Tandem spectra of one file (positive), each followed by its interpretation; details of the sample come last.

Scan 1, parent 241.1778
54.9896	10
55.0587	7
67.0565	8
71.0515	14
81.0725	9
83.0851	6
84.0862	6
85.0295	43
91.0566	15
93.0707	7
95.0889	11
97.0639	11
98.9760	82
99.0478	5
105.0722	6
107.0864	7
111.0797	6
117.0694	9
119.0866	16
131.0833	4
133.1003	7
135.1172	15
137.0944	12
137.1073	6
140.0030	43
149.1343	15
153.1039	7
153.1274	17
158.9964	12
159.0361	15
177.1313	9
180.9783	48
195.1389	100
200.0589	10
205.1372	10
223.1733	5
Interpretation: Fragments with one fitting formula: 83.0851 C6H11+. Elutes at 0.7 min.

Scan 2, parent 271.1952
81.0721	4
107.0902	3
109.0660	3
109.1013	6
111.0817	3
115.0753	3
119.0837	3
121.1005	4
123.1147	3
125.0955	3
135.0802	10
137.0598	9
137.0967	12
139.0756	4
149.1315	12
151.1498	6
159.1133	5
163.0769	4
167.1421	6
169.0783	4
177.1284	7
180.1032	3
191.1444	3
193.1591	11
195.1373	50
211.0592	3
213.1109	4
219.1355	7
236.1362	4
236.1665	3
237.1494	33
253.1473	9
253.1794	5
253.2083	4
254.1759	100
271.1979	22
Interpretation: Fragments with one fitting formula: 151.1498 C11H19+, 109.1013 C8H13+. Elutes at 0.5 min.

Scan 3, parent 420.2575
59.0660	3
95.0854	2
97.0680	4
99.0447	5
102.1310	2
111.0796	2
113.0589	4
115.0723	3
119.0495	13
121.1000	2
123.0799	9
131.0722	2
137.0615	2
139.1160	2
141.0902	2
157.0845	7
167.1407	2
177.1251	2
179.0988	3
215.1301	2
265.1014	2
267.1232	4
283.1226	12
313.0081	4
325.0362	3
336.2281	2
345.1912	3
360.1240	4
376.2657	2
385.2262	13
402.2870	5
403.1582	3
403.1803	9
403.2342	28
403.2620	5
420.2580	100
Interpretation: Ranked ion formulas (unconfirmed): C20H38NO8+, score 0.59. Under C20H38NO8+: peaks explained: 403.2342 C20H35O8+, 385.2262 C20H33O7+, 345.1912 C17H29O7+, 215.1301 C11H19O4+, 141.0902 C8H13O2+, 123.0799 C8H11O+, 121.1000 C9H13+, 119.0495 C8H7O+, 113.0589 C6H9O2+, 111.0796 C7H11O+, 99.0447 C5H7O2+, 95.0854 C7H11+. Precursor loses NH3 to 403.2342. Elutes at 0.5 min.

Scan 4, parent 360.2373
88.1119	11
95.0853	4 = C7H11+
99.0441	4 = C5H7O2+
105.0338	4 = C7H5O+
109.1021	5 = C8H13+
111.0818	5 = C7H11O+
113.0610	7 = C6H9O2+
115.0778	4
119.0834	6
121.1015	10 = C9H13+
123.0808	9 = C8H11O+
123.1180	4 = C9H15+
125.0945	4
135.1161	5 = C10H15+
137.0977	6 = C9H13O+
141.0932	4
157.0900	10
163.0745	9 = C10H11O2+ loss of C8H23NO4
163.1140	4
167.1075	4 = C10H15O2+ loss of C8H19NO4
169.0786	5
173.1329	4 = C13H17+ loss of C5H17NO6
195.1399	4 = C12H19O2+ loss of C6H15NO4
211.1466	6
233.0886	7
285.1707	4 = C15H25O5+ loss of C3H9NO
307.2232	5
319.1370	9
325.1533	7
325.1886	4
325.2022	30 = C18H29O5+ loss of H2O + NH3
325.2439	9
343.1633	14
343.2103	56 = C18H31O6+ loss of NH3
343.2382	8
360.2388	100 = C18H34NO6+ (precursor)
Interpretation: Best ion formula, uncertain: C18H34NO6+. The call may need more than this one scan. Elutes at 0.5 min.

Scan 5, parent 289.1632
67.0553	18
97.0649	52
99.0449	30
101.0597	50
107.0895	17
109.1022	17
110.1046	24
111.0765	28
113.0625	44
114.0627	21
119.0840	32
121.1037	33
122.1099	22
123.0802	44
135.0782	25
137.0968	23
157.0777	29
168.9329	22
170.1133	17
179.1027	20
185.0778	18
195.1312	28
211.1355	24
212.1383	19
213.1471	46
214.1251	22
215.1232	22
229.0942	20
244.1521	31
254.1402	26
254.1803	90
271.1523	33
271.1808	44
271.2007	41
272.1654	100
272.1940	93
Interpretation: Precursor loses H2O to 271.1523, C6H12O6 to 109.1022. Fragments with one fitting formula: 109.1022 C8H13+, 67.0553 C5H7+. Elutes at 0.4 min.

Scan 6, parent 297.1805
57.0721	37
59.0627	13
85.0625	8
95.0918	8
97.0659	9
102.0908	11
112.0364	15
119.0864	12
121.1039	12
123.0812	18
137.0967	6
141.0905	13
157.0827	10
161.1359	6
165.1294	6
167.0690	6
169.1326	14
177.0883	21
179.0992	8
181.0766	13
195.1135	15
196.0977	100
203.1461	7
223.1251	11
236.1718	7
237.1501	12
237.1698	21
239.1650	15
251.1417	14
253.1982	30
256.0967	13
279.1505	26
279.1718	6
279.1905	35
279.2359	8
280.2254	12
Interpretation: Fragments with one fitting formula: 119.0864 C9H11+, 97.0659 C6H9O+. Elutes at 0.5 min.

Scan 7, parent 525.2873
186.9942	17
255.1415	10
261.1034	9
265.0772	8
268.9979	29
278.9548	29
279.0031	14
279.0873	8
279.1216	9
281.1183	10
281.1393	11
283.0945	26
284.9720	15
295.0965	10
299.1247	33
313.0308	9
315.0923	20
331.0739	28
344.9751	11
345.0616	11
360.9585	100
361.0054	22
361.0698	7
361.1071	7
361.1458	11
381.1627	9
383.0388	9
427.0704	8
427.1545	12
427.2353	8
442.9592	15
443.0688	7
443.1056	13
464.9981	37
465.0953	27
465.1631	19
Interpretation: Best ion formula, uncertain: C22H46NaO12+. This ion alone may not settle the call. Elutes at 0.4 min.

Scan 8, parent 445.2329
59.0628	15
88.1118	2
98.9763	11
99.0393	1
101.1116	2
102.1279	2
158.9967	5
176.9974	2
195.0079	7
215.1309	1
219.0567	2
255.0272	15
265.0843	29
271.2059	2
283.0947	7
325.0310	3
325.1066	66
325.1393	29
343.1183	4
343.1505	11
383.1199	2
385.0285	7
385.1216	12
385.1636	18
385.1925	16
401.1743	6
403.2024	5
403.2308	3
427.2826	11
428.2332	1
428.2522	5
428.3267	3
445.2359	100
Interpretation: Best ion formula, uncertain: C24H33N2O6+. This ion alone may not settle the call. Elutes at 0.5 min.

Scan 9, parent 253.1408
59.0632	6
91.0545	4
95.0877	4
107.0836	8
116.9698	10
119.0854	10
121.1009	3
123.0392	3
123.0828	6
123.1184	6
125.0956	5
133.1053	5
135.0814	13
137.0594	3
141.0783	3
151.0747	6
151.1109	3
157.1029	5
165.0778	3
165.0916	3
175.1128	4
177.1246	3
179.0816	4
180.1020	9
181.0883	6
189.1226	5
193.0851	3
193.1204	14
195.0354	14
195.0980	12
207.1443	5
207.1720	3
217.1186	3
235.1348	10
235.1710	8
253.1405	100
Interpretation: Precursor loses C2H4O2 to 193.1204, C6H10O4 to 107.0836. Fragments with one fitting formula: 123.1184 C9H15+. Elutes at 0.4 min.

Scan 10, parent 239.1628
57.0722	2
67.0573	2
77.0394	3
79.0535	2
91.0559	3
95.0866	3
105.0353	12
107.0834	2
109.0660	5 = C7H9O+ loss of C7H14O2
109.0991	3
110.0235	2
119.0892	4
121.1024	4 = C9H13+ loss of C5H10O3
122.0699	2
123.0471	2
123.0803	17 = C8H11O+ loss of C6H12O2
133.1014	2
137.0996	3
152.0701	4
155.0425	2
163.0751	19
179.1437	87 = C12H19O+ loss of C2H4O2
193.1601	10 = C13H21O+ loss of CH2O2
197.0941	6
203.1782	3
211.2056	2
221.1053	7
221.1572	10
221.1996	5
239.1652	100 = C14H23O3+ (precursor)
Interpretation: Composition C14H23O3+; not identified further. A better scan would help confirm this. Elutes at 0.6 min.

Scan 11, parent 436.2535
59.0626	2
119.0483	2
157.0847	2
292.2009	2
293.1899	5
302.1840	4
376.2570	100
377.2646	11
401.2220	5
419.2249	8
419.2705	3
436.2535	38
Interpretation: Best ion formula, uncertain: C20H38NO9+. This ion alone may not settle the call. Elutes at 0.5 min.

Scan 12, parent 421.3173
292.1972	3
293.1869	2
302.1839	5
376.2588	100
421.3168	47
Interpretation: Ranked ion formulas (unconfirmed): C23H41N4O3+, score 0.25. Precursor loses C2H7N to 376.2588. Elutes at 0.5 min.

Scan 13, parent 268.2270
67.0572	5
71.0510	6
77.0417	3
79.0545	3
81.0711	10 = C6H9+ loss of C10H21NO2
91.0561	2
93.0711	4 = C7H9+ loss of C9H21NO2
95.0878	8
97.0663	2
107.0866	2
109.1026	7 = C8H13+ loss of C8H17NO2
119.0892	2
121.1021	7 = C9H13+ loss of C7H17NO2
123.1186	3
133.1030	4
135.1188	3
137.1164	2
143.1538	7
149.1325	3 = C11H17+ loss of C5H13NO2
151.1109	4 = C10H15O+ loss of C6H15NO
159.1193	3
165.0857	2
167.0870	2
167.1522	3
173.1316	4 = C13H17+ loss of C3H13NO2
175.1509	6
191.1761	2
193.1590	3
205.1943	6 = C15H25+ loss of CH5NO2
209.1892	7 = C14H25O+ loss of C2H5NO
215.1798	9 = C16H23+ loss of 2 H2O + NH3
223.1299	3
233.1858	10
251.1614	6
251.2001	75 = C16H27O2+ loss of NH3
268.2272	100 = C16H30NO2+ (precursor)
Interpretation: Best ion formula, uncertain: C16H30NO2+. Elutes at 0.6 min.

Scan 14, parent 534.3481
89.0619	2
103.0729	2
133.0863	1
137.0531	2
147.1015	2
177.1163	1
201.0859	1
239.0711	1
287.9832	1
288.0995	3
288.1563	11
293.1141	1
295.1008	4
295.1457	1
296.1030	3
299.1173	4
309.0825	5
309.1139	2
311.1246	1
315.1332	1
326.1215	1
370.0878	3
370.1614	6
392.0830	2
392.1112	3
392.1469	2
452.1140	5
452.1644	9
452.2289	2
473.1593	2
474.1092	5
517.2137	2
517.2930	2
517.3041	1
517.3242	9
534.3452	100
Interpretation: Precursor loses NH3 to 517.3242. Elutes at 0.4 min.

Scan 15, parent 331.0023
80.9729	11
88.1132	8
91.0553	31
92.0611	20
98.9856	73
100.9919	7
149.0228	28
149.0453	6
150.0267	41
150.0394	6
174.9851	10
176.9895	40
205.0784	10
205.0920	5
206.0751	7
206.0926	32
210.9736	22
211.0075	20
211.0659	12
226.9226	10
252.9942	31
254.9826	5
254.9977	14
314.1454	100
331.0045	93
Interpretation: Fragments with one fitting formula: 91.0553 C7H7+, 88.1132 C5H14N+. Elutes at 0.1 min.

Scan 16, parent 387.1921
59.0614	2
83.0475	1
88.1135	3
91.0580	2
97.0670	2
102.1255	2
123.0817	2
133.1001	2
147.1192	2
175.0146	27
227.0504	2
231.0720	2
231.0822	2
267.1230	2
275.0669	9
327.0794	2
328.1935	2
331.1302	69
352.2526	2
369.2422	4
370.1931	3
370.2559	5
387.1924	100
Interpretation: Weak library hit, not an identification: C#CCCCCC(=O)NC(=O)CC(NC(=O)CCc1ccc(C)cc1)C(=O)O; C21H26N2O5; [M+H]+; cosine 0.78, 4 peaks. Precursor loses C4H8 to 331.1302. Elutes at 0.7 min.

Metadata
Source: Mus musculus
Run details: genotype: db/db; material: plasma; enos background: +/+; health: diabetic
Dataset: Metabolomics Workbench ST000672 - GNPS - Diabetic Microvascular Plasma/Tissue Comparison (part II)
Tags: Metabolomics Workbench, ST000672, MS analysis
